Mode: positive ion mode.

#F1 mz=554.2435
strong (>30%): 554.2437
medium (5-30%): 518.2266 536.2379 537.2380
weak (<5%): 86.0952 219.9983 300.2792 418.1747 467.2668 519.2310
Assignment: By mass alone: 86.0952 C5H12N+. Elutes at 5.4 min.

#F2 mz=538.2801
strong (>30%): 148.0021 538.2792
medium (5-30%): 120.0793 [C8H10N+] 484.2488 498.9924 502.2587 518.2227 520.2668 [C26H43NNaO6S+] 521.2740 536.2724
Assignment: C26H45NNaO7S+; most likely C26H45NO7S as [M+Na]+. No structure assigned. Class: Steroids and steroid derivatives. Confidence 0.82. Elutes at 5.4 min.

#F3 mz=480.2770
strong (>30%): 126.0211 [C2H8NO3S+] 462.2668 [C26H40NO4S+] 480.2778 [C26H42NO5S+ (precursor)]
medium (5-30%): 133.1024 [C7H17S+] 161.1347 [C9H21S+] 173.1302 [C13H17+] 287.1069 301.1177 337.2536 [C21H37OS+] 450.2672 [C25H40NO4S+]
Assignment: Ion formula probably C26H42NO5S+. Class: Steroids and steroid derivatives. May be an in-source fragment. Confidence 0.82. Elutes at 5.4 min.

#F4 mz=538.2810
strong (>30%): 148.0034 538.2792 [C26H45NNaO7S+ (precursor)]
medium (5-30%): 442.4753 484.2463 498.4963 502.2572 503.2543 507.1929 520.2693 [C26H43NNaO6S+] 521.2659
Assignment: C26H45NNaO7S+; most likely C26H45NO7S as [M+Na]+. No structure assigned. Class: Steroids and steroid derivatives. Confidence 0.71. Elutes at 5.4 min.
Chance of each structure for C26H45NO7S [M+Na]+: CC(CCC(=O)NCCS(=O)(=O)O)C1CCC2C3(O)CCC4CC(O)CCC4(C)C3CC(O)C12C, p=0.07 | CC(CCC(=O)NCCS(=O)(=O)O)C1CCC2C3CC(O)C4CC(O)CCC4(C)C3CC(O)C12C, p=0.05 | other, p=0.88

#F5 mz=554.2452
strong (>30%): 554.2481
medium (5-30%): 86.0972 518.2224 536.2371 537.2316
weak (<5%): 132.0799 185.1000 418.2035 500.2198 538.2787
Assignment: Mass differences fit 2 H2O to 518.2224. By mass alone: 132.0799 C9H10N+, 86.0972 C5H12N+. Ranked ion formulas (unconfirmed): C27H37N3NaO8+ 0.24. Elutes at 5.5 min.

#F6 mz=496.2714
strong (>30%): 126.0211 [C2H8NO3S+] 496.2699 [C26H42NO6S+ (precursor)]
medium (5-30%): 307.2409 335.2319 [C24H31O+] 353.2441 [C24H33O2+] 354.2543 371.2633 460.2486 [C26H38NO4S+] 478.2670 479.2655
Assignment: C26H42NO6S+; most likely C26H41NO6S as [M+H]+. No structure assigned. Class: Steroids and steroid derivatives. Confidence 0.76. Elutes at 5.5 min.

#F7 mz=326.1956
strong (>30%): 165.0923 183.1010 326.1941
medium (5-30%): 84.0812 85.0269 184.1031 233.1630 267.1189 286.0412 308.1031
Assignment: By mass alone: 84.0812 C5H10N+. Elutes at 5.5 min.

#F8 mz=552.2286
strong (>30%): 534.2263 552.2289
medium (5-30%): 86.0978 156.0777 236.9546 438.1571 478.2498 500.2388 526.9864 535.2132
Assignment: Unassigned. Elutes at 5.5 min.

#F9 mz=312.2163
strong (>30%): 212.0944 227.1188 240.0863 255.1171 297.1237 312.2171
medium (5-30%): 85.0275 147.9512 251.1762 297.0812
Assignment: Ion formula probably C17H30NO4+. A better scan would help confirm this. Much of the strong signal is not assigned to this ion. Elutes at 5.6 min.

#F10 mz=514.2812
strong (>30%): 496.2723 [C26H42NO6S+]
medium (5-30%): 126.0217 [C2H8NO3S+] 307.2407 335.2347 [C24H31O+] 353.2460 354.2507 371.2552 [C24H35O3+] 460.2466 [C26H38NO4S+] 478.2644 497.2736
Assignment: C26H44NO7S+; most likely C26H43NO7S as [M+H]+. No structure assigned. Class: Steroids and steroid derivatives. Confidence 0.81. Elutes at 5.6 min.
Chance of each structure for C26H43NO7S [M+H]+: 7-oxo-taurodeoxycholate, CC(CCC(=O)NCCS(=O)(=O)O)C1CCC2C3C(=O)CC4CC(O)CCC4(C)C3CC(O)C12C, p=0.21 | other, p=0.79

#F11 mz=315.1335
strong (>30%): 227.1172 [C14H15N2O+] 255.1123 [C15H15N2O2+] 297.1234 [C17H17N2O3+] 298.1242 315.1289 [C17H19N2O4+ (precursor)]
medium (5-30%): 167.0719 198.0893 [C13H12NO+] 211.0843 [C13H11N2O+] 228.1199 313.2319
Assignment: C17H19N2O4+; most likely C17H18N2O4 as [M+H]+. No structure assigned. Confidence 0.83. Elutes at 5.6 min.

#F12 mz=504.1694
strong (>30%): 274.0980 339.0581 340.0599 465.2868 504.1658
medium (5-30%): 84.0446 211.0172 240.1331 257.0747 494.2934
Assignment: By mass alone: 84.0446 C4H6NO+. Elutes at 5.6 min.

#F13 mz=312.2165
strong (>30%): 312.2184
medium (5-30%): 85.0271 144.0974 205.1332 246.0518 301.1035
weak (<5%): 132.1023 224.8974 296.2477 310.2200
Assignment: By mass alone: 132.1023 C6H14NO2+. Ranked ion formulas (unconfirmed): C17H30NO4+ 0.13. Elutes at 5.7 min.

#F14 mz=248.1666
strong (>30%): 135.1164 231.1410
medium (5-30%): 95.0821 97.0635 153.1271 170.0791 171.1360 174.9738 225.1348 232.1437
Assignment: Ranked ion formulas (unconfirmed): C12H26NO2S+ 0.85. The first would be C12H25NO2S as [M+H]+. If C12H26NO2S+: peaks explained: 231.1410 C12H23O2S+, 171.1360 C10H19O2+, 153.1271 C10H17O+, 135.1164 C10H15+, 97.0635 C6H9O+. Elutes at 5.7 min.

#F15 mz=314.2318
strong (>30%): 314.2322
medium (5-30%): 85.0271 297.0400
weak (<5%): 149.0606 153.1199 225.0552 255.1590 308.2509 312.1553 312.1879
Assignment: Ion formula probably C17H32NO4+. Elutes at 5.7 min.

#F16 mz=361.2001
strong (>30%): 121.0652 [C8H9O+] 361.1985 [C21H29O5+ (precursor)]
medium (5-30%): 123.0796 [C8H11O+] 131.0885 133.0994 [C10H13+] 135.0792 [C9H11O+] 157.1009 [C12H13+] 285.1411 343.1873 [C21H27O4+] 345.2086
Assignment: C21H29O5+; most likely C21H28O5 as [M+H]+. No structure assigned. Class: Steroids and steroid derivatives. Confidence 0.70. Elutes at 5.7 min.
Chance of each structure for C21H28O5 [M+H]+: Aldosterone, CC12CCC(=O)C=C1CCC1C2C(O)CC2(C=O)C(C(=O)CO)CCC12, p=0.32 | CC(=O)C1(O)CCC2(O)C3CCC4=CC(=O)CCC4(C)C3C(=O)CC12C, p=0.09 | 11beta,17alpha-dihydroxypregn-4-ene-3,20,21-trione, CC12CCC(=O)C=C1CCC1C2C(O)CC2(C)C1CCC2(O)C(=O)C=O, p=0.07 | aldosterone hemiacetal, CC12CCC(=O)C=C1CCC1C2C2CC3(C(O)O2)C(C(=O)CO)CCC13, p=0.05 | other, p=0.47

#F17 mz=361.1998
strong (>30%): 361.2001 [C21H29O5+ (precursor)]
medium (5-30%): 121.0635 [C8H9O+] 297.1861 343.1860 [C21H27O4+]
weak (<5%): 133.1003 [C10H13+] 135.0783 [C9H11O+] 147.1149 [C11H15+] 175.1101 [C12H15O+] 307.1662 [C21H23O2+] 325.1793 [C21H25O3+]
Assignment: Likely Aldosterone, CC12CCC(=O)C=C1CCC1C2C(O)CC2(C=O)C(C(=O)CO)CCC12 or a close isomer (C21H28O5, [M+H]+). Confidence 0.81. Elutes at 5.7 min.
Chance of each structure for C21H28O5 [M+H]+: Aldosterone, CC12CCC(=O)C=C1CCC1C2C(O)CC2(C=O)C(C(=O)CO)CCC12, p=0.46 | aldosterone hemiacetal, CC12CCC(=O)C=C1CCC1C2C2CC3(C(O)O2)C(C(=O)CO)CCC13, p=0.09 | CC12CCC(=O)C=C1CCC1C2C(=O)CC2(C)C1CCC2(O)C(O)=CO, p=0.06 | 21-hydroxy-3,20-dioxopregn-4-en-19-oic acid, CC12CCC3C(CCC4=CC(=O)CCC43C(=O)O)C1CCC2C(=O)CO, p=0.05 | other, p=0.34

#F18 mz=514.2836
strong (>30%): 478.2603 [C26H40NO5S+] 514.2793 [C26H44NO7S+ (precursor)]
medium (5-30%): 86.0941 133.1007 [C10H13+] 159.0835 [C8H15OS+] 317.2264 335.2321 [C24H31O+] 460.2559 496.2683 [C26H42NO6S+] 511.2827
Assignment: Ion formula probably C26H44NO7S+. Class: Steroids and steroid derivatives. Confidence 0.61. Elutes at 5.8 min.
Chance of each structure for C26H43NO7S [M+H]+: 7-oxo-taurodeoxycholate, CC(CCC(=O)NCCS(=O)(=O)O)C1CCC2C3C(=O)CC4CC(O)CCC4(C)C3CC(O)C12C, p=0.38 | other, p=0.62

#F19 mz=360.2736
strong (>30%): 360.2741 [C19H38NO5+ (precursor)]
medium (5-30%): 85.0272 [C4H5O2+] 163.1472 [C12H19+] 358.2612
weak (<5%): 181.1572 [C12H21O+] 199.1686 [C12H23O2+] 200.1721 283.1915 284.1973 341.2453
Assignment: Ion formula probably C19H38NO5+. Class: Fatty Acyls. Confidence 0.82. Elutes at 5.8 min.

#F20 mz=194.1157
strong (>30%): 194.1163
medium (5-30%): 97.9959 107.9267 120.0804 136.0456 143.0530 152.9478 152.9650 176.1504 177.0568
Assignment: Ion formula probably C11H16NO2+. A better scan would help confirm this. Elutes at 5.8 min.

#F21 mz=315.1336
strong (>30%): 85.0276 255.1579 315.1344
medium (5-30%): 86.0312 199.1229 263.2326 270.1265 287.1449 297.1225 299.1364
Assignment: Ion formula probably C17H19N2O4+. Elutes at 5.9 min.

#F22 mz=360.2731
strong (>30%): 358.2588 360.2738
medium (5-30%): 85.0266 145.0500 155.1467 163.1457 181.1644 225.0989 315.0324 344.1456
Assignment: Ion formula probably C19H38NO5+. A better scan would help confirm this. Elutes at 5.9 min.

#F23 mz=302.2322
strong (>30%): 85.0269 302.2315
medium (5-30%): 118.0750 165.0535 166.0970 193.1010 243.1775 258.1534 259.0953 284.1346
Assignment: Ranked ion formulas (unconfirmed): C16H32NO4+ 0.09. Elutes at 5.9 min.

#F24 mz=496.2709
strong (>30%): 478.2618 [C26H40NO5S+] 496.2695 [C26H42NO6S+ (precursor)]
medium (5-30%): 126.0210 [C2H8NO3S+] 159.1155 [C12H15+] 335.2349 [C24H31O+] 353.2439 [C24H33O2+] 460.2540 462.2729 463.2669 479.2614
Assignment: Ion formula probably C26H42NO6S+. Class: Steroids and steroid derivatives. Confidence 0.85. Elutes at 5.9 min.

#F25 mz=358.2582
strong (>30%): 358.2580 [C19H36NO5+ (precursor)]
medium (5-30%): 81.0678 137.1314 [C10H17+] 155.1420 [C10H19O+] 299.1808 [C16H27O5+]
weak (<5%): 85.0280 [C4H5O2+] 95.0857 [C7H11+] 144.1011 [C7H14NO2+] 145.0498 [C6H9O4+] 156.1479
Assignment: Ion formula probably C19H36NO5+. Confidence 0.59. Elutes at 6.0 min.

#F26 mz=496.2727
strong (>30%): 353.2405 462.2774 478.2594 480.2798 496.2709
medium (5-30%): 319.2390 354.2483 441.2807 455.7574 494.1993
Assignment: Ion formula probably C26H42NO6S+. A better scan would help confirm this. Elutes at 6.0 min.

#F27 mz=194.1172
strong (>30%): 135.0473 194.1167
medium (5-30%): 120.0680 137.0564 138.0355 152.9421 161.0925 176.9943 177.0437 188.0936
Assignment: Ion formula probably C11H16NO2+. A better scan would help confirm this. Elutes at 6.0 min.

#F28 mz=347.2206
strong (>30%): 347.2213 [C21H31O4+ (precursor)]
medium (5-30%): 121.0631 [C8H9O+] 293.1976 329.2090 [C21H29O3+]
weak (<5%): 123.0776 133.1001 [C10H13+] 135.0778 175.1088 241.1555 [C17H21O+] 311.1941
Assignment: C21H31O4+; most likely C21H30O4 as [M+H]+. No structure assigned. Class: Steroids and steroid derivatives. Confidence 0.98. Elutes at 6.0 min.
Chance of each structure for C21H30O4 [M+H]+: CC12CCC(=O)CC1=CCC1C2C(O)CC2(C)C(C(=O)CO)CCC12, p=0.30 | CC1CCC(O)(C(=O)CO)CCC=C2C1CCC1=CC(=O)CCC12C, p=0.11 | CC12CCC(=O)C=C1CCC1(C)C3CCC(C(=O)CO)C3CC(O)C21, p=0.11 | CC12CCC3(O)C(CCC4=CC(=O)CCC43C)C1CCC2C(=O)CO, p=0.07 | other, p=0.41

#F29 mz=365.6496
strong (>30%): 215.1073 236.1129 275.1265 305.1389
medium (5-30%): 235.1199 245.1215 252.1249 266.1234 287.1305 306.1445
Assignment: Unknown. Elutes at 6.0 min.

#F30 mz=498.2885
strong (>30%): 126.0210 [C2H8NO3S+] 480.2789 [C26H42NO5S+] 481.2811 498.2876 [C26H44NO6S+ (precursor)]
medium (5-30%): 225.1599 337.2518 355.2686 356.2647 465.1955 482.2689
Assignment: Ion formula probably C26H44NO6S+. Class: Steroids and steroid derivatives. Confidence 0.84. Elutes at 6.1 min.

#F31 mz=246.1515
strong (>30%): 246.1514 [C12H24NO2S+ (precursor)]
medium (5-30%): 142.1586 [C9H20N+] 229.1253 [C12H21O2S+]
weak (<5%): 81.0681 [C6H9+] 87.0262 [C4H7S+] 88.0222 [C3H6NS+] 123.1175 [C9H15+] 159.0064 200.1473 [C11H22NS+] 230.1335
Assignment: [M+H]+ of C12H23NO2S; best candidate, uncertain: 2-octyl-1,3-thiazolidine-4-carboxylic acid, CCCCCCCCC1NC(C(=O)O)CS1. Class: Carboxylic acids and derivatives. Confidence 0.66. Elutes at 6.1 min.
Chance of each structure for C12H23NO2S [M+H]+: 2-octyl-1,3-thiazolidine-4-carboxylic acid, CCCCCCCCC1NC(C(=O)O)CS1, p=0.66 | other, p=0.34

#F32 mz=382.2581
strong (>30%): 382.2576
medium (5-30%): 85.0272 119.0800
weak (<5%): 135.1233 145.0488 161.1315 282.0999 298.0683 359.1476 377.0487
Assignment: By mass alone: 161.1315 C12H17+, 119.0800 C4H11N2O2+. Elutes at 6.1 min.

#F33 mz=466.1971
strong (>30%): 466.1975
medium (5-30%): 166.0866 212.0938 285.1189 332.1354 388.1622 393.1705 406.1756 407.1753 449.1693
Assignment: Mass differences fit NH3 to 449.1693, C2H4O2 to 406.1756. Elutes at 6.1 min.

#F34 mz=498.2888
strong (>30%): 126.0223 [C2H8NO3S+] 337.2570 [C17H37O6+] 380.2958 480.2734 [C26H42NO5S+] 481.2892 498.2917
medium (5-30%): 213.1010 355.2682 462.2622 [C26H40NO4S+] 480.3126
Assignment: Ion formula probably C26H44NO6S+. Class: Steroids and steroid derivatives. Confidence 0.82. Elutes at 6.1 min.

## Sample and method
Source: Mus musculus
Acquired on: Bruker impact HD (Q-TOF)
Study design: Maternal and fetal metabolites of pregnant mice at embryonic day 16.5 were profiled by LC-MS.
Time: embryonic day 16.5
Study: Maternal and fetal metabolites GF/SPF E16.5 (mouse)
Keywords: Fetomaternal, Germ-Free, Pregnancy, Microbiome
